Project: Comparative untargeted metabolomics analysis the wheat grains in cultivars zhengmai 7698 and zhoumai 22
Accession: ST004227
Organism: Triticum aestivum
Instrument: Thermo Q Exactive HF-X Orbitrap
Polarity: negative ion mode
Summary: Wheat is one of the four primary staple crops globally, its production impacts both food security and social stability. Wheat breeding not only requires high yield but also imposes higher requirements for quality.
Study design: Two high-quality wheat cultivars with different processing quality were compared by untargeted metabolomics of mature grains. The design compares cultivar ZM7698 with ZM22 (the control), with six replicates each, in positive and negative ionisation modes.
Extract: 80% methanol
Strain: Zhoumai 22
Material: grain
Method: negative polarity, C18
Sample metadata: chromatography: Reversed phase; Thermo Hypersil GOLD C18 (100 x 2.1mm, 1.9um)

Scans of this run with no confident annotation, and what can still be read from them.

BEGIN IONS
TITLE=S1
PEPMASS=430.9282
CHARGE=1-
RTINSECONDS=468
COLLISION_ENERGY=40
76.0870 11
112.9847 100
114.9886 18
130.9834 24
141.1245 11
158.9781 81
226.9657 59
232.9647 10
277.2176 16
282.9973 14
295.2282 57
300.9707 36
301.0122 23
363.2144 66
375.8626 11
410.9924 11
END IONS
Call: Likely inorganic or metal-containing ion. A better scan would help confirm this. The spectrum may be mixed.

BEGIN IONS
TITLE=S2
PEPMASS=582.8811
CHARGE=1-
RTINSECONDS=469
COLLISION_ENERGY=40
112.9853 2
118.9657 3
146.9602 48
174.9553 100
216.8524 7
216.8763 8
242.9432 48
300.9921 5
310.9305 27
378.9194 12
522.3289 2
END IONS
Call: Likely inorganic or metal-containing ion.

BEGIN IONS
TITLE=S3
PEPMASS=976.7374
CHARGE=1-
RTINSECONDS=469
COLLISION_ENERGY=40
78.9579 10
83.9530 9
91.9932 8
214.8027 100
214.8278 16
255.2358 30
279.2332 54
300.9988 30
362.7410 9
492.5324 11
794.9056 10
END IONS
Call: Best ion formula, uncertain: C57H103NO9P-. A better scan would help confirm this. Some main peaks are unassigned, so the spectrum may be mixed.

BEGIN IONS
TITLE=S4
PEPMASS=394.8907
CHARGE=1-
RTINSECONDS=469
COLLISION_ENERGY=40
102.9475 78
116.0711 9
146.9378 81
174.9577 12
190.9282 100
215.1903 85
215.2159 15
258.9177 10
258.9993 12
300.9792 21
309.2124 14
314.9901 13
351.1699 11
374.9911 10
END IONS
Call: Likely inorganic or metal-containing ion. The spectrum may be mixed.

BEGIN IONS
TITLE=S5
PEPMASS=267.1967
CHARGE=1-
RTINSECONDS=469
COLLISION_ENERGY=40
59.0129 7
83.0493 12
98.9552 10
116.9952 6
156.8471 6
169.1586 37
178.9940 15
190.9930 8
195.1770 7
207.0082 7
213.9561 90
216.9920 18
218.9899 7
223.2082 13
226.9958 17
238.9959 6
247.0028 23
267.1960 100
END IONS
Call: Best ion formula, uncertain: C16H27O3-.

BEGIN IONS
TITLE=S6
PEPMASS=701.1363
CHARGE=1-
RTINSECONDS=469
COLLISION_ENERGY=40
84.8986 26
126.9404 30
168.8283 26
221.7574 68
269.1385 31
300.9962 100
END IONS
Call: Best ion formula, uncertain: C32H29O18-. Some main peaks are unassigned, so the spectrum may be mixed.

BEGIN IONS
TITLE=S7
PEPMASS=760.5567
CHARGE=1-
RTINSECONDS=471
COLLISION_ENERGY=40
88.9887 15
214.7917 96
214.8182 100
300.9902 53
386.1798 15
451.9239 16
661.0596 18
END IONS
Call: Best ion formula, uncertain: C41H78NO11-. Another ion of the same compound would help confirm this. Some main peaks are unassigned, so the spectrum may be mixed.

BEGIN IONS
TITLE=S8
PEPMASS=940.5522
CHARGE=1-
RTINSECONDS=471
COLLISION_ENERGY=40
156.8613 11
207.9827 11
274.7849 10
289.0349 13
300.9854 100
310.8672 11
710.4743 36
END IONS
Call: Best ion formula, uncertain: C47H82F3NO12P-. Another ion of the same compound would help confirm this.

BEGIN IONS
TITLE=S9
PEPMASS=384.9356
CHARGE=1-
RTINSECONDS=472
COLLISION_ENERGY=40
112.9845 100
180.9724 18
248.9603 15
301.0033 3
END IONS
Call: Probably not a sample metabolite as such: salt cluster ion, C6O6F9Na2-.

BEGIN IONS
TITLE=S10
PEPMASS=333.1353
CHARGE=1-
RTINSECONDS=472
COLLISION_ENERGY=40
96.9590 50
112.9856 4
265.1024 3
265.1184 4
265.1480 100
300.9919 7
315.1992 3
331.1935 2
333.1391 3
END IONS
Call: Ion formula C13H26NaO6S-; adduct and structure open. Another ion of the same compound would help confirm this.

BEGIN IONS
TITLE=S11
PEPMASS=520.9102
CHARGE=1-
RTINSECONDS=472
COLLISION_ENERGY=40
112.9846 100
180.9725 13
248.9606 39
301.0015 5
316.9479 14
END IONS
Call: Likely inorganic or metal-containing ion.

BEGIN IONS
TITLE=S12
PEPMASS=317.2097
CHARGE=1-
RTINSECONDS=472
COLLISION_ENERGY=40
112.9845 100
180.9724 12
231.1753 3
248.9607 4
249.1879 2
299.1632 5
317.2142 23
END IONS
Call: Best ion formula, uncertain: C18H30NaO3-. Another ion of the same compound would help confirm this. Some main peaks are unassigned, so the spectrum may be mixed. The spectrum may be mixed.

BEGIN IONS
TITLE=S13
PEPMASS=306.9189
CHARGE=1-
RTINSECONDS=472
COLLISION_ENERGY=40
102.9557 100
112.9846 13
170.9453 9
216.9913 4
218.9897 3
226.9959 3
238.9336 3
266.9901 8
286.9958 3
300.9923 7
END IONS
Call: Likely inorganic or metal-containing ion.

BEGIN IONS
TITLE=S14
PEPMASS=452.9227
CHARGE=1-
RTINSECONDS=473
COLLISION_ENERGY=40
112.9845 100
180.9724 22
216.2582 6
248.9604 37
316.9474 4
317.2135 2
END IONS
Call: Likely inorganic or metal-containing ion.

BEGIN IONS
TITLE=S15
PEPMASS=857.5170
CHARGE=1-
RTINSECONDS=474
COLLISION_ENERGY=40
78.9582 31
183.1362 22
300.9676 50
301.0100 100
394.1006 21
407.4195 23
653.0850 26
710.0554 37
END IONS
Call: Best ion formula, uncertain: C45H78O13P-. A better scan would help confirm this. Some main peaks are unassigned, so the spectrum may be mixed.

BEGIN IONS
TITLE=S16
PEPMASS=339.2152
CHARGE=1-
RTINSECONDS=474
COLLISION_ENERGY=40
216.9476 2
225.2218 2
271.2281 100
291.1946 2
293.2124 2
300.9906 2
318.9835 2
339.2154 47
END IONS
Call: Ion formula C17H32NaO5-; adduct and structure open. Another ion of the same compound would help confirm this.

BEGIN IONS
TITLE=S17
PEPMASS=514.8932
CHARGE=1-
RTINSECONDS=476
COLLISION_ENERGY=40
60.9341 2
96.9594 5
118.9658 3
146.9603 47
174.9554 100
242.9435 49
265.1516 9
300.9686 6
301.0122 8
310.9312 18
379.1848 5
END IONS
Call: Likely inorganic or metal-containing ion. A better scan would help confirm this.

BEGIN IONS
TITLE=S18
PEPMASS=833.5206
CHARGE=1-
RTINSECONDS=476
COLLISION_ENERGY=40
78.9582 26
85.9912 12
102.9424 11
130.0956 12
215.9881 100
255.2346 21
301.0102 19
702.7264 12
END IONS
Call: Best ion formula, uncertain: C43H78O13P-. A better scan would help confirm this. Some main peaks are unassigned, so the spectrum may be mixed.

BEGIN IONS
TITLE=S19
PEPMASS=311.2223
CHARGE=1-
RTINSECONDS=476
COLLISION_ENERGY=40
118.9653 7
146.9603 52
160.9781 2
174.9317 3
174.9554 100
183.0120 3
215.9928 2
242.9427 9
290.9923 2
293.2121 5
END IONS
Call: Best ion formula, uncertain: C18H31O4-. Another ion of the same compound would help confirm this. Some main peaks are unassigned, so the spectrum may be mixed. The spectrum may be mixed.

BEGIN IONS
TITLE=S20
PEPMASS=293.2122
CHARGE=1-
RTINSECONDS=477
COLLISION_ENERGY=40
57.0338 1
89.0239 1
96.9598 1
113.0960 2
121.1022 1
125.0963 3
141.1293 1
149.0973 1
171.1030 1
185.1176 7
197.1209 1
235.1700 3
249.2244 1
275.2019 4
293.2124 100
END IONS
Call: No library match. No confident formula.

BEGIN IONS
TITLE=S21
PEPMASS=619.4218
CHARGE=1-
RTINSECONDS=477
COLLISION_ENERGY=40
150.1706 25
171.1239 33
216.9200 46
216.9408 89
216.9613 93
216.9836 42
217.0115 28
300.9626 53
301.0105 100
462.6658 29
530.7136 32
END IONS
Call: Best ion formula, uncertain: C36H59O8-. A better scan would help confirm this. Some main peaks are unassigned, so the spectrum may be mixed.

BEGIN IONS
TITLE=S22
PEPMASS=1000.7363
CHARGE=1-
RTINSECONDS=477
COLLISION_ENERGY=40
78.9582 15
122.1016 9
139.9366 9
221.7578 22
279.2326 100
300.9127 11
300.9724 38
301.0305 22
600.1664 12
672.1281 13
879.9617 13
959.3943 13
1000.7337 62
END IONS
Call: Best ion formula, uncertain: C59H103NO9P-. A better scan would help confirm this.

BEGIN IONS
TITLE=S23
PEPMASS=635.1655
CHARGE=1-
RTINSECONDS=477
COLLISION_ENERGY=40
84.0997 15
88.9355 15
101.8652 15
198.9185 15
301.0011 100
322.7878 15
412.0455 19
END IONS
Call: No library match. Tentative formulas, best first: C26H37O14P2-, score 0.11.

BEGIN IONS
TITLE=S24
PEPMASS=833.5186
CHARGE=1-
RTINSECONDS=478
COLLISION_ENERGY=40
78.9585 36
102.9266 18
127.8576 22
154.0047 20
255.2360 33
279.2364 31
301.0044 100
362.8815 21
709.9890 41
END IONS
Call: A weak lead: PI 34:2, C43H79O13P, [M-H]-. Some main peaks are unassigned, so the spectrum may be mixed.

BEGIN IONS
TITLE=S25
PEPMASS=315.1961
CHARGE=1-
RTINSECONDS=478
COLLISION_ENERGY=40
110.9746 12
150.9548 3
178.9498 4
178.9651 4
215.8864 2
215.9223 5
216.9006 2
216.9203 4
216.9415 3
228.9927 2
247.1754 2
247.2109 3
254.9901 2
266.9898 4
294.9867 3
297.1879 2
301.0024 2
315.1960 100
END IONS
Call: Best ion formula, uncertain: C20H27O3-. A better scan would help confirm this.
